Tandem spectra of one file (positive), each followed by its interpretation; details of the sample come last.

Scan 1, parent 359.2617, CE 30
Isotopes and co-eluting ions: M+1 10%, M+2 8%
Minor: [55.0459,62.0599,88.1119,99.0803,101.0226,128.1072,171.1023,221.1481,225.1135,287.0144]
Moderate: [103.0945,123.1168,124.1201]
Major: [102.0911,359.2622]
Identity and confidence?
Ion C19H36NO5+, likely [M+H]+ of C19H35NO5; structure open. What was isolated is the M+1 isotope of that ion. Retention time: 53 s.

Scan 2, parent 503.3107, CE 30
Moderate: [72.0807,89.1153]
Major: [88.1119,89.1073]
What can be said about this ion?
By mass alone: 89.1073 C4H13N2+, 88.1119 C5H14N+, 72.0807 C4H10N+. Formula candidates: C28H43N2O6+ (score 0.33, explains 75%). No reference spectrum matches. The spectrum may be mixed. Retention time: 53 s.

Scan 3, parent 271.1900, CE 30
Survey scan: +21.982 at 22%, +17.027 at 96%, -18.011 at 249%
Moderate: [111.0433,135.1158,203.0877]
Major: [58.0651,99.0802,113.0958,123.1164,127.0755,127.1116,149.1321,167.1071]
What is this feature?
Tentative composition C15H27O4+. Retention time: 54 s.
Peaks:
99.0802 = C6H11O+ (loss of C9H16O3)
111.0433 = C6H7O2+ (loss of C9H20O2)
113.0958 = C7H13O+ (loss of C8H14O3)
123.1164 = C9H15+ (loss of C6H12O4)
127.0755 = C7H11O2+ (loss of C8H16O2)
127.1116 = C8H15O+ (loss of C7H12O3)
135.1158 = C10H15+ (loss of C5H12O4)
149.1321 = C11H17+ (loss of C4H10O4)
167.1071 = C10H15O2+ (loss of C5H12O2)

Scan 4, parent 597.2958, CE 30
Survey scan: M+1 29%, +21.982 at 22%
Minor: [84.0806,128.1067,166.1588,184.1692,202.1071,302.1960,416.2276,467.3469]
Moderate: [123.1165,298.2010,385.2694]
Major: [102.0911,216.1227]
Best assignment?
Formula candidates: C36H41N2O6+ (score 0.54, explains 90%). The first would be C36H40N2O6 as [M+H]+. Assuming C36H41N2O6+: assigned ions: 302.1960 C15H28NO5+, 298.2010 C16H28NO4+, 216.1227 C10H18NO4+, 202.1071 C9H16NO4+, 184.1692 C11H22NO+, 128.1067 C7H14NO+, 123.1165 C9H15+, 102.0911 C5H12NO+, 84.0806 C5H10N+. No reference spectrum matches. Retention time: 54 s.

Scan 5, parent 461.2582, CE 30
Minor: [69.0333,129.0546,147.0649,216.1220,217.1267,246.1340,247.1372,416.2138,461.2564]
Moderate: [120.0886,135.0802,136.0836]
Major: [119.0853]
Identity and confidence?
By mass alone: 135.0802 C9H11O+, 119.0853 C9H11+. Formula: undetermined. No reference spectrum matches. The spectrum may be mixed. Retention time: 54 s.

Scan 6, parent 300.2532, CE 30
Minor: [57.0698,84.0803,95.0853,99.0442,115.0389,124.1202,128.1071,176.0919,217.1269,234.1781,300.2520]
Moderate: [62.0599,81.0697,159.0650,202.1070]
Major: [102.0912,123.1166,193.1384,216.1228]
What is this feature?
By mass alone: 128.1071 C7H14NO+, 123.1166 C9H15+, 102.0912 C5H12NO+, 81.0697 C6H9+, 62.0599 C2H8NO+. Formula: undetermined. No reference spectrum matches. The spectrum may be mixed. Retention time: 54 s.

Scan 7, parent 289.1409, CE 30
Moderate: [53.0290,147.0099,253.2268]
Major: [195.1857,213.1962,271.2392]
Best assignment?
Tentative composition C12H26KO5+. Another ion of the same compound would help confirm this. Some main peaks are unassigned, so the spectrum may be mixed. The spectrum may be mixed. Retention time: 54 s.

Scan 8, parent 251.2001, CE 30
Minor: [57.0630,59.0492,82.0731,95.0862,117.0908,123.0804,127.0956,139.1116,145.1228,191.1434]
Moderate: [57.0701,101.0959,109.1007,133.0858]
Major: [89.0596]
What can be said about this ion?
By mass alone: 139.1116 C9H15O+, 123.0804 C8H11O+, 117.0908 C6H13O2+, 109.1007 C8H13+, 101.0959 C6H13O+, 89.0596 C4H9O2+, 59.0492 C3H7O+, 57.0701 C4H9+. Formula: undetermined. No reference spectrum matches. The spectrum may be mixed. Retention time: 54 s.

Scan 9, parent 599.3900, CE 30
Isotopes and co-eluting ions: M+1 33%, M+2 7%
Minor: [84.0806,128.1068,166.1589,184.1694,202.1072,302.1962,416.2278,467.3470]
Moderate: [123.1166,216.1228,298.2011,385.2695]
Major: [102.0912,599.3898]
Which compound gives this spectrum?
Formula candidates: C31H55N2O9+ (score 0.78, explains 100%). Assuming C31H55N2O9+: fragment formulas: 416.2278 C20H34NO8+, 385.2695 C20H37N2O5+, 302.1962 C15H28NO5+, 298.2011 C16H28NO4+, 216.1228 C10H18NO4+, 202.1072 C9H16NO4+, 184.1694 C11H22NO+, 128.1068 C7H14NO+, 123.1166 C9H15+, 102.0912 C5H12NO+, 84.0806 C5H10N+. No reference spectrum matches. Retention time: 54 s.

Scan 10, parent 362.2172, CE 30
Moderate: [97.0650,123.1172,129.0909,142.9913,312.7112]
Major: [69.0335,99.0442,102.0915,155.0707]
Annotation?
Tentative composition C17H32NO7+. The spectrum may be mixed. Retention time: 55 s.
Peaks:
69.0335 = C4H5O+
97.0650 = C6H9O+
99.0442 = C5H7O2+
123.1172 = C9H15+
129.0909 = C7H13O2+
155.0707 = C8H11O3+

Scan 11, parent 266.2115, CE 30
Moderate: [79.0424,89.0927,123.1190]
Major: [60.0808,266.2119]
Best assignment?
Ion formula C16H28NO2+; adduct and structure open. A better scan would help confirm this. The spectrum may be mixed. Retention time: 55 s.
Peaks:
60.0808 = C3H10N+
79.0424 = C5H5N+•
266.2119 = precursor

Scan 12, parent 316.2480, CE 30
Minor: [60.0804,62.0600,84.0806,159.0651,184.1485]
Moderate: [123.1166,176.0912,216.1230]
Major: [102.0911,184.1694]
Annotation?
Tentative composition C17H34NO4+. The spectrum may be mixed. Retention time: 56 s.
Peaks:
84.0806 = C5H10N+
102.0911 = C5H12NO+
123.1166 = C9H15+ (loss of C8H19NO4)
159.0651 = C7H11O4+ (loss of C10H23N)
176.0912 = C7H14NO4+ (loss of C10H20)
184.1694 = C11H22NO+ (loss of C6H12O3)
216.1230 = C10H18NO4+ (loss of C7H16)

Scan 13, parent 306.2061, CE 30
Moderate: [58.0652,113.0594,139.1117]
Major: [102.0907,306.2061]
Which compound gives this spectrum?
[M+H]+ of C18H27NO3; probably prosidol, CCOCCN1CCC(OC(=O)CC)(c2ccccc2)CC1 or a near isomer. Class: Piperidines. The spectrum may be mixed. Retention time: 56 s.
Possible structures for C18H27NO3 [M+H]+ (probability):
prosidol, CCOCCN1CCC(OC(=O)CC)(c2ccccc2)CC1 38%
none of these 62%
Peaks:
58.0652 = C3H8N+
102.0907 = C5H12NO+
113.0594 = C6H9O2+ (loss of C12H19NO)
139.1117 = C9H15O+ (loss of C9H13NO2)
306.2061 = precursor

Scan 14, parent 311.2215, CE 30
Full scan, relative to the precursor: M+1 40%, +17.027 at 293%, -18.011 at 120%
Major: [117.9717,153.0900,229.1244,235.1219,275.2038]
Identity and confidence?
Tentative composition C18H31O4+. A better scan would help confirm this. Retention time: 56 s.

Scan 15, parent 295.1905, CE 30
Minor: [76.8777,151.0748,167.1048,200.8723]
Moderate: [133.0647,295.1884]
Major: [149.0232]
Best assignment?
Formula: undetermined. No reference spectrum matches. The spectrum may be mixed. Retention time: 56 s.

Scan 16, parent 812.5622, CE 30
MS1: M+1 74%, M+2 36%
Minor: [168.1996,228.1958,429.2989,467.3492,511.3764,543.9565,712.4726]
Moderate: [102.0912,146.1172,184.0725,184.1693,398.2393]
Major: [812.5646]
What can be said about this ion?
By mass alone: 146.1172 C7H16NO2+, 102.0912 C5H12NO+. Formula: undetermined. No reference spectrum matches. Retention time: 57 s.

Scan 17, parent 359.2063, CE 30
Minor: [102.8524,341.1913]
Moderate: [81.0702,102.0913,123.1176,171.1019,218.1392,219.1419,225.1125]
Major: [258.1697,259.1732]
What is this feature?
Tentative composition C18H31O7+. Another ion of the same compound would help confirm this. The spectrum may be mixed. Retention time: 57 s.

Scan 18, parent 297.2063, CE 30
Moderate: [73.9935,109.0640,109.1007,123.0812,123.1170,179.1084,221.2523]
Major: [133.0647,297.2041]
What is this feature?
Tentative composition C17H29O4+. A better scan would help confirm this. The spectrum may be mixed. Retention time: 57 s.
Peaks:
109.0640 = C7H9O+ (loss of C10H20O3)
109.1007 = C8H13+ (loss of C9H16O4)
123.0812 = C8H11O+ (loss of C9H18O3)
123.1170 = C9H15+ (loss of C8H14O4)
133.0647 = C9H9O+ (loss of C8H20O3)
297.2041 = precursor

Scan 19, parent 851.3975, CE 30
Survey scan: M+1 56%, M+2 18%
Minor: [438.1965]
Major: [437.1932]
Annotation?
Tentative composition C48H60NaO12+. Retention time: 57 s.
Peaks:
437.1932 = C24H30NaO6+

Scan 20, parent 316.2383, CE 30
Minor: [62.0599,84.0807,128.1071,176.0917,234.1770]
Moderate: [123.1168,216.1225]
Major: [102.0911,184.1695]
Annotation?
Formula candidates: C19H30N3O+ (score 0.86, explains 72%). The first would be C19H29N3O as [M+H]+. Assuming C19H30N3O+: peaks explained: 184.1695 C11H22NO+, 123.1168 C9H15+, 102.0911 C5H12NO+, 84.0807 C5H10N+. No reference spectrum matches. The spectrum may be mixed. Retention time: 58 s.

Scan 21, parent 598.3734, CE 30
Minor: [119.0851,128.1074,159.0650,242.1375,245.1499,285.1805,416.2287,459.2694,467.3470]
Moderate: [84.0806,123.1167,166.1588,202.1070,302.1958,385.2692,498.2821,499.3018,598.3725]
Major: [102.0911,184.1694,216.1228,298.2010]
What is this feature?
By mass alone: 166.1588 C11H20N+, 123.1167 C9H15+, 102.0911 C5H12NO+, 84.0806 C5H10N+. Formula: undetermined. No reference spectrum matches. Retention time: 58 s.

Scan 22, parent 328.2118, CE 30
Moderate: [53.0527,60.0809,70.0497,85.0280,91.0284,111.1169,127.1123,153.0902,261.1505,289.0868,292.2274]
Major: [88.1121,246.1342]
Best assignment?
Tentative composition C17H30NO5+. The spectrum may be mixed. Retention time: 58 s.

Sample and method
Acquired on: Thermo Orbitrap ID-X Tribrid
Sample: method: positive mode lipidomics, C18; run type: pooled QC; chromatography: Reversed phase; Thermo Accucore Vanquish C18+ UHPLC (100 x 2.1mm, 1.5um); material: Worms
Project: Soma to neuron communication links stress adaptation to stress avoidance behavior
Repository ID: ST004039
